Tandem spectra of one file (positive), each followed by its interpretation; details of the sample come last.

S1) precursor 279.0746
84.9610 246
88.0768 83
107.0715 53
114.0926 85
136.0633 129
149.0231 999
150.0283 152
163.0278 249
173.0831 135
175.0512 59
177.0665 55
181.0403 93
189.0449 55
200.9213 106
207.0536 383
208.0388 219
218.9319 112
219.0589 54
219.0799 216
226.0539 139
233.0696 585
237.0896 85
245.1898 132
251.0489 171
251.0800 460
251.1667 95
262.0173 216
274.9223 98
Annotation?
Mass differences fit CO to 251.0800, CH2O2 to 233.0696. Fragments with one fitting formula: 114.0926 C6H12NO+, 88.0768 C4H10NO+. Ranked ion formulas (unconfirmed): C16H11N2O3+ (57% of fragment height). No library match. Observed at 0.6 min.

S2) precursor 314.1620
89.0607 29
106.0665 58 C7H8N+
108.0690 51
123.0917 999 C7H11N2+ (C9H9N3O2 lost)
124.0964 64
149.0603 50 C9H9O2+ (C7H11N5 lost)
149.0728 341
166.0972 117 C8H12N3O+ (C8H8N2O lost)
192.0793 66
270.0369 20
271.1592 21
287.0501 66
288.0493 95
304.9897 25
308.9050 25
Which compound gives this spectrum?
C16H20N5O2+; most likely C16H19N5O2 as [M+H]+. No structure assigned. Observed at 0.7 min.

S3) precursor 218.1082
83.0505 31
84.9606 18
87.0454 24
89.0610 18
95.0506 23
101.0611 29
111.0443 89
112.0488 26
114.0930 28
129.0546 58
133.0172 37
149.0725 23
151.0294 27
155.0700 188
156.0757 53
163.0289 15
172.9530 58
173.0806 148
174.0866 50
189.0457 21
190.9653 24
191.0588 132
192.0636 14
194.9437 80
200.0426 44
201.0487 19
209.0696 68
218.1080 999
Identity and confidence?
Fragments with one fitting formula: 95.0506 C6H7O+, 83.0505 C5H7O+. Formula: undetermined. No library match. Observed at 0.6 min.

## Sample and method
Sample origin: Homo sapiens
Acquired on: Q Exactive
Study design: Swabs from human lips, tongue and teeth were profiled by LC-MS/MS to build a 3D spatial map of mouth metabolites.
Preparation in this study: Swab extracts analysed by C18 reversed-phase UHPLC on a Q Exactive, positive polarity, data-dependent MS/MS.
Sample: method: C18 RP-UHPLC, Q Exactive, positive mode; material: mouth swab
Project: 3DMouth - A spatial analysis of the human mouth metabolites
Keywords: Human, Swab, Mouth, Teeth
Accession: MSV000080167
